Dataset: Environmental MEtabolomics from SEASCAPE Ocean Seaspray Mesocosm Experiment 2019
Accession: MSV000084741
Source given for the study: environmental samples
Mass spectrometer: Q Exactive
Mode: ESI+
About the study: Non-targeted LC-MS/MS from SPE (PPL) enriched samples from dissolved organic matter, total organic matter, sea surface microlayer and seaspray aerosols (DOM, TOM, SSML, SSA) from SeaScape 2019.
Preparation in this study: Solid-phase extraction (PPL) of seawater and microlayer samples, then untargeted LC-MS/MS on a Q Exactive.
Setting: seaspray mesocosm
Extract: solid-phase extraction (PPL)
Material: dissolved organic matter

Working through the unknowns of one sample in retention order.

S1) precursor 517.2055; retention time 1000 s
strong (>30%): 149.0231 [C8H5O3+]
medium (5-30%): 189.0542 [C11H9O3+] 207.0647 [C11H11O4+] 217.0853 [C13H13O3+] 235.0959 [C13H15O4+] 253.1065 [C13H17O5+] 293.1381 [C16H21O5+] 383.1121 [C21H19O7+ (loss of C6H14O3)] 401.1232 [C21H21O8+ (loss of C6H12O2)] 441.1517
weak (<5%): 69.0695 [C5H9+] 167.0334 355.0772
Call: C27H33O10+; most likely C27H32O10 as [M+H]+. No structure assigned.

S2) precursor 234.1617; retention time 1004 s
strong (>30%): 83.0853 [C6H11+ (loss of C6H14ClNO)] 97.1010 [C7H13+ (loss of C5H12ClNO)] 163.1480 234.1619 [C12H25ClNO+ (precursor)]
medium (5-30%): 69.0697 [C5H9+ (loss of C7H16ClNO)] 81.0696 [C6H9+ (loss of C6H16ClNO)] 86.0598 [C4H8NO+ (loss of C8H17Cl)] 93.0697 [C7H9+ (loss of C5H16ClNO)] 95.0853 [C7H11+ (loss of C5H14ClNO)] 97.0646 [C6H9O+ (loss of C6H16ClN)] 100.0755 [C5H10NO+ (loss of C7H15Cl)] 107.0853 [C8H11+ (loss of C4H14ClNO)] 109.1009 [C8H13+ (loss of C4H12ClNO)] 111.0802 [C7H11O+ (loss of C5H14ClN)] 114.0912 [C6H12NO+ (loss of C6H13Cl)] 121.1010 [C9H13+ (loss of C3H12ClNO)] 123.1169 [C9H15+ (loss of C3H10ClNO)] 125.0959 [C8H13O+ (loss of C4H12ClN)] 128.1070 [C7H14NO+ (loss of C5H11Cl)] 135.1167 139.1115 142.1225 [C8H16NO+ (loss of C4H9Cl)] 181.1587 198.1851 [C12H24NO+ (loss of HCl)]
weak (<5%): 55.0540 [C4H7+ (loss of C8H18ClNO)] 57.0697 [C4H9+ (loss of C8H16ClNO)] 71.0853 [C5H11+ (loss of C7H14ClNO)] 72.0806 [C4H10N+ (loss of C8H15ClO)] 85.0645 [C5H9O+ (loss of C7H16ClN)] 88.0754 [C4H10NO+ (loss of C8H15Cl)] 111.1166 [C8H15+ (loss of C4H10ClNO)] 139.1481 [C10H19+ (loss of C2H6ClNO)] 156.1749 [C10H22N+ (loss of C2H3ClO)] 190.0408 214.0415 222.0466
Call: Tentative composition C12H25ClNO+.

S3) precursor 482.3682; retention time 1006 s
strong (>30%): 57.0332 [C3H5O+] 59.0488 [C3H7O+] 99.0801 [C6H11O+] 115.0750 [C6H11O2+] 157.1220 [C9H17O2+]
medium (5-30%): 81.0694 [C6H9+] 97.0644 [C6H9O+] 117.0907 [C6H13O2+] 158.1257
weak (<5%): 58.0365 69.0692 75.0436 [C3H7O2+] 83.0842 87.0432 101.0954 116.0781 151.8554 184.0721
Call: C24H52NO8+; most likely C24H48O8 as [M+NH4]+. No structure assigned. Likely class: Organooxygen compounds.
Ranked candidates for C24H48O8 [M+NH4]+: 0.22 C=CCOCC(C)OCC(C)OCC(C)OCC(C)OCC(C)OCC(C)OCC(C)O (in silico); 0.78 none of these

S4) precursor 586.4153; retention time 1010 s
strong (>30%): 73.0645 [C4H9O+] 145.0858 [C7H13O3+]
medium (5-30%): 59.0489 [C3H7O+] 87.0438 [C4H7O2+]
weak (<5%): 69.8885 85.0645 117.0909 149.0232
Call: C28H60NO11+; most likely C28H56O11 as [M+NH4]+. No structure assigned.

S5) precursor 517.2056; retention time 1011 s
strong (>30%): 149.0231 [C8H5O3+]
medium (5-30%): 69.0695 [C5H9+] 189.0543 [C11H9O3+] 207.0648 [C11H11O4+] 217.0855 [C13H13O3+] 235.0960 [C13H15O4+] 383.1116 [C21H19O7+ (loss of C6H14O3)] 401.1225 [C21H21O8+ (loss of C6H12O2)] 441.1523 [C24H25O8+ (loss of C3H8O2)]
weak (<5%): 59.0489 193.0482 253.1058 307.1153 341.0642
Call: C27H33O10+; most likely C27H32O10 as [M+H]+. No structure assigned.

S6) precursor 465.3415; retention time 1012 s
strong (>30%): 57.0333 [C3H5O+] 59.0489 [C3H7O+] 99.0802 [C6H11O+] 115.0752 [C6H11O2+] 157.1223 [C9H17O2+] 429.2821
medium (5-30%): 75.0434 [C3H7O2+] 81.0697 [C6H9+] 87.0793 [C5H11O+] 97.0646 [C6H9O+] 101.0954 [C6H13O+] 117.0903 [C6H13O2+] 143.0830 145.1004 [C11H13+] 156.9228 223.1789 253.1206 394.4037 430.2806
weak (<5%): 74.9662 74.9990 81.8815 107.0847 [C8H11+] 111.9354 113.0596 [C6H9O2+] 121.0639 137.0944 165.0906 [C10H13O2+] 166.0024 173.8638 175.1330 178.9465 243.0783 313.0949 337.7134 385.3657
Call: C24H49O8+; most likely C24H48O8 as [M+H]+. No structure assigned.
Ranked candidates: 0.12 C=CCOCC(C)OCC(C)OCC(C)OCC(C)OCC(C)OCC(C)OCC(C)O as [M+H]+ (in silico); 0.10 PPG (8), CC(O)COC(C)COC(C)COC(C)COC(C)COC(C)COC(C)COC(C)CO as [M+H-H2O]+; 0.04 C=CCOCC(C)OCC(C)OCC(C)O as [2M+H]+; 0.04 2-[2-(2-prop-2-enoxypropoxy)propoxy]propan-1-ol, C=CCOC(C)COC(C)COC(C)CO as [2M+H]+; 0.70 none of these

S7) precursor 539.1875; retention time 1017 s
strong (>30%): 539.1861 [C27H32NaO10+ (precursor)]
medium (5-30%): 171.0050 257.0789 423.1041 [C21H20NaO8+ (loss of C6H12O2)]
weak (<5%): 149.0228 [C8H5O3+] 281.0993 [C12H18NaO6+] 367.1367 [C16H24NaO8+ (loss of C11H8O2)]
Call: C27H32NaO10+; most likely C27H32O10 as [M+Na]+. No structure assigned. Likely class: Benzene and substituted derivatives.

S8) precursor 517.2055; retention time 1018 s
strong (>30%): 149.0230 [C8H5O3+]
medium (5-30%): 59.0486 [C3H7O+] 69.0693 [C5H9+] 93.0687 [C7H9+] 189.0537 [C11H9O3+] 207.0645 [C11H11O4+] 217.0842 235.0960 [C13H15O4+] 253.1056 [C13H17O5+] 293.1373 [C16H21O5+] 401.1191 441.1511
Call: C27H33O10+; most likely C27H32O10 as [M+H]+. No structure assigned.
